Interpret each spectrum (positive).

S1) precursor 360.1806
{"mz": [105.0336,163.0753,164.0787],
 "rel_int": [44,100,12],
 "annotation": ["C7H5O+","C10H11O2+ (loss of C10H15NO3)",""]}
Result: Tentatively Di(propylene glycol) dibenzoate, CC(COCC(C)OC(=O)c1ccccc1)OC(=O)c1ccccc1 (C20H22O5, [M+NH4]+). Elutes at 395 s.
Candidates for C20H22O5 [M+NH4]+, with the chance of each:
- Di(propylene glycol) dibenzoate, CC(COCC(C)OC(=O)c1ccccc1)OC(=O)c1ccccc1 0.63
- 2-(2-benzoyloxypropoxy)propyl benzoate, CC(COC(=O)c1ccccc1)OCC(C)OC(=O)c1ccccc1 0.14
- 2-(1-benzoyloxypropan-2-yloxy)propyl benzoate, CC(COC(=O)c1ccccc1)OC(C)COC(=O)c1ccccc1 0.06
- 3-(3-benzoyloxypropoxy)propyl benzoate, O=C(OCCCOCCCOC(=O)c1ccccc1)c1ccccc1 0.04
- not listed 0.13

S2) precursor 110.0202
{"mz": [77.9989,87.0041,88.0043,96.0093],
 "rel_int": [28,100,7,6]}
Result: Reads as magnesium adduct ion (MgC2H4N3O+). This scan alone may not settle the call. Elutes at 396 s.

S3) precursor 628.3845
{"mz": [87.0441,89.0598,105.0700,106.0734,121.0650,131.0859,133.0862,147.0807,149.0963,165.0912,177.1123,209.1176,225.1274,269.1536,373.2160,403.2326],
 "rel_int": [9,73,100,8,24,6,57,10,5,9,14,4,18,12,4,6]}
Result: Ranked ion formulas (unconfirmed): C36H54NO8+, score 0.80. Assuming C36H54NO8+: fragments: 403.2326 C20H35O8+, 269.1536 C18H21O2+, 225.1274 C16H17O+, 209.1176 C12H17O3+, 165.0912 C10H13O2+, 149.0963 C10H13O+, 147.0807 C10H11O+, 131.0859 C10H11+, 121.0650 C8H9O+, 105.0700 C8H9+, 87.0441 C4H7O2+. Elutes at 397 s.

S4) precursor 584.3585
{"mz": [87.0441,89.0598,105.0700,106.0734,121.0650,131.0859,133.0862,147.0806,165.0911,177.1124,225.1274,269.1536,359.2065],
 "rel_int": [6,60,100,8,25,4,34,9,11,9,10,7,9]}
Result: Ranked ion formulas (unconfirmed): C34H50NO7+, score 0.85. Assuming C34H50NO7+: assigned ions: 359.2065 C18H31O7+, 269.1536 C18H21O2+, 225.1274 C16H17O+, 165.0911 C10H13O2+, 147.0806 C10H11O+, 131.0859 C10H11+, 121.0650 C8H9O+, 105.0700 C8H9+, 87.0441 C4H7O2+. Elutes at 397 s.

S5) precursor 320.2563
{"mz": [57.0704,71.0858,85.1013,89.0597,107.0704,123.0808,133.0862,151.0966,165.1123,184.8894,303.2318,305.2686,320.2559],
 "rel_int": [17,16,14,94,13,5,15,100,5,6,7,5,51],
 "annotation": ["C4H9+","C5H11+","C6H13+","","","C8H11O+ (loss of C10H24NNaO)","","","","","","","C18H35NNaO2+ (precursor)"]}
Result: Ion formula probably C18H35NNaO2+. Elutes at 398 s.

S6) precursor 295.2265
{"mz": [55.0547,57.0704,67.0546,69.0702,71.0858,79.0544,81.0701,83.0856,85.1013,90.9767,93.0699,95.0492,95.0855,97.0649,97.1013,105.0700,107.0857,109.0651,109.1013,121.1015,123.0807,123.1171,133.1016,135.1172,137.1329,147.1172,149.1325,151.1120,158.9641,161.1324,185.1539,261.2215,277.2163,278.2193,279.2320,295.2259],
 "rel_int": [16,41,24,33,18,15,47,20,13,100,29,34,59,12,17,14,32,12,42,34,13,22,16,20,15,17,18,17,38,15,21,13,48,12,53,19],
 "annotation": ["C4H7+","C4H9+","C5H7+","C5H9+","C5H11+","C6H7+","C6H9+","C6H11+","C6H13+","","C7H9+","C6H7O+","C7H11+","C6H9O+ (loss of C12H22O2)","C7H13+ (loss of C11H18O3)","C8H9+ (loss of C10H22O3)","C8H11+ (loss of C10H20O3)","C7H9O+ (loss of C11H22O2)","C8H13+ (loss of C10H18O3)","C9H13+ (loss of C9H18O3)","C8H11O+ (loss of C10H20O2)","C9H15+ (loss of C9H16O3)","C10H13+ (loss of C8H18O3)","C10H15+ (loss of C8H16O3)","C10H17+ (loss of C8H14O3)","C11H15+ (loss of C7H16O3)","C11H17+ (loss of C7H14O3)","C10H15O+ (loss of C8H16O2)","","C12H17+ (loss of C6H14O3)","C11H21O2+ (loss of C7H10O)","","C18H29O2+ (loss of H2O)","","","C18H31O3+ (precursor)"]}
Result: Likely formula C18H30O3 ([M+H]+, ion C18H31O3+). Elutes at 399 s.

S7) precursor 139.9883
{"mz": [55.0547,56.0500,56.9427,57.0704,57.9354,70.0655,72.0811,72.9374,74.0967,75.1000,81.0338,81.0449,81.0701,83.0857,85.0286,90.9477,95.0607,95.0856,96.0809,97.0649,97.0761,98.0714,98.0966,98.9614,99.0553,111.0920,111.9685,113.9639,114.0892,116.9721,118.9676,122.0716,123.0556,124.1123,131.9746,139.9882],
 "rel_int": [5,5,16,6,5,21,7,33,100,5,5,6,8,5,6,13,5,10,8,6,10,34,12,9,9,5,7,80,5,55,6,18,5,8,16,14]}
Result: Reads as inorganic or metal-containing ion. This scan alone may not settle the call. Elutes at 401 s.

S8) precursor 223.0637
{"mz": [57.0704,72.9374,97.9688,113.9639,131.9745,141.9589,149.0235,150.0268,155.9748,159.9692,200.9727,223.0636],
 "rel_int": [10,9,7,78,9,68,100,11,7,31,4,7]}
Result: Reads as inorganic or metal-containing ion. Elutes at 402 s.

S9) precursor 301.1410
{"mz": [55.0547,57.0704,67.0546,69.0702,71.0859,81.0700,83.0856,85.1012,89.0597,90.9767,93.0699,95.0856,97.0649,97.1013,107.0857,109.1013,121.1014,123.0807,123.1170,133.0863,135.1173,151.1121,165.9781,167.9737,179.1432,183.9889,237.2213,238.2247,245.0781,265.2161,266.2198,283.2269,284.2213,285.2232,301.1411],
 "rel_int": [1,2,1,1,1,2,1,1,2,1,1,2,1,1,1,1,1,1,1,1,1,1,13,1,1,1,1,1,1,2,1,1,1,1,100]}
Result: Ion formula probably C16H22NaO4+. This scan alone may not settle the call. Elutes at 405 s.

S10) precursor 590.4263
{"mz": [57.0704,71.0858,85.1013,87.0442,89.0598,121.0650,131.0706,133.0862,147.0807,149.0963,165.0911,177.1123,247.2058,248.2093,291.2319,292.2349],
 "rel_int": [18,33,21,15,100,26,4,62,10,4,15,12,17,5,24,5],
 "annotation": ["C4H9+","C5H11+","C6H13+","C4H7O2+","","C8H9O+","C6H11O3+","","C10H11O+","C10H13O+","C10H13O2+","","C17H27O+","","C19H31O2+",""]}
Result: Tentatively CCCCCCCCCc1ccc(OCCOCCOCCOCCOCCOCCOCCOCCO)cc1 or a related isomer (C31H56O9, [M+NH4]+). Elutes at 407 s.
Candidates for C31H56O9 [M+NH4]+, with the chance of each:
- CCCCCCCCCc1ccc(OCCOCCOCCOCCOCCOCCOCCOCCO)cc1 0.42
- CCCCCCC(C)(C)c1ccc(OCCOCCOCCOCCOCCOCCOCCOCCO)cc1 0.07
- CCC(C)CCC(CC)c1ccc(OCCOCCOCCOCCOCCOCCOCCOCCO)cc1 0.03
- not listed 0.48

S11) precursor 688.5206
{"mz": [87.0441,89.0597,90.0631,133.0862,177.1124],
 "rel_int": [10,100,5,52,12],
 "annotation": ["C4H7O2+","C4H9O2+","","C6H13O3+","C8H17O4+"]}
Result: Likely formula C34H70O12 ([M+NH4]+, ion C34H74NO12+). Class: Organooxygen compounds. Elutes at 408 s.
Candidates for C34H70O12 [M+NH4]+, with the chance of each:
- CCCCCCCCCCCCOCCOCCOCCOCCOCCOCCOCCOCCOCCOCCOCCO 0.36
- CCCCCCCCCCC(C)OCCOCCOCCOCCOCCOCCOCCOCCOCCOCCOCCO (in silico) 0.04
- not listed 0.60

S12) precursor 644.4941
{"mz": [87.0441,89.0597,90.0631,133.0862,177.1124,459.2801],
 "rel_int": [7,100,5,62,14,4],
 "annotation": ["C4H7O2+","C4H9O2+","","C6H13O3+","C8H17O4+","C20H43O11+ (loss of C12H27N)"]}
Result: Likely formula C32H66O11 ([M+NH4]+, ion C32H70NO11+). Class: Organooxygen compounds. Elutes at 409 s.
Candidates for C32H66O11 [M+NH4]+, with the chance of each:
- CCCCCCCCCCCCOCCOCCOCCOCCOCCOCCOCCOCCOCCOCCO 0.37
- CC(C)CC(C)CC(CC(C)C)OCCOCCOCCOCCOCCOCCOCCOCCOCCOCCO 0.06
- CCCCCCCCCCC(C)OCCOCCOCCOCCOCCOCCOCCOCCOCCOCCO (in silico) 0.04
- not listed 0.53

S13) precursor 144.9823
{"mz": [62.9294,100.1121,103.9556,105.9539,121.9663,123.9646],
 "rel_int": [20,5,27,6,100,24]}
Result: Reads as inorganic or metal-containing ion. Elutes at 409 s.

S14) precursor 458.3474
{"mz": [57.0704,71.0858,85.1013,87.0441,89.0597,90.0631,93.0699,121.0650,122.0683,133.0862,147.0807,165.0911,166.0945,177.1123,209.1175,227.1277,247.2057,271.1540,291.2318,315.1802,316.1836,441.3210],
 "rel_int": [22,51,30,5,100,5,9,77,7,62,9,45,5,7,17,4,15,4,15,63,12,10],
 "annotation": ["C4H9+","C5H11+","C6H13+","C4H7O2+","","","C7H9+","C8H9O+","","","C10H11O+","C10H13O2+","","","C12H17O3+","C12H19O4+","C17H27O+","C14H23O5+ (loss of C11H25NO)","","C16H27O6+ (loss of C9H21N)","","C25H45O6+ (loss of NH3)"]}
Result: Tentatively CCCCCCCCCc1ccc(OCCOCCOCCOCCOCCO)cc1 or a related isomer (C25H44O6, [M+NH4]+). Elutes at 409 s.
Candidates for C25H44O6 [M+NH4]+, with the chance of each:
- CCCCCCCCCc1ccc(OCCOCCOCCOCCOCCO)cc1 0.17
- CCCCCCC(C)(C)c1ccc(OCCOCCOCCOCCOCCO)cc1 0.13
- not listed 0.70

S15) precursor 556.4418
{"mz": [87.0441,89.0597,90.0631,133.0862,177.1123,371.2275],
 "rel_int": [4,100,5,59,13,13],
 "annotation": ["C4H7O2+","C4H9O2+","","C6H13O3+","C8H17O4+","C16H35O9+ (loss of C12H27N)"]}
Result: [M+NH4]+ of C28H58O9; probably Octaethylene glycol monododecyl ether, CCCCCCCCCCCCOCCOCCOCCOCCOCCOCCOCCOCCO or a near isomer. Class: Organooxygen compounds. Elutes at 410 s.
Candidates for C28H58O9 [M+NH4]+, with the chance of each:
- Octaethylene glycol monododecyl ether, CCCCCCCCCCCCOCCOCCOCCOCCOCCOCCOCCOCCO 0.74
- not listed 0.26

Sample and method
Acquired on: Q Exactive
Study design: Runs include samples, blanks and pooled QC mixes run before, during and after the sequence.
Run type: blank
Study: Laboratory UC Berkeley Metabolomics
Tags: metabolomics, LC/MS
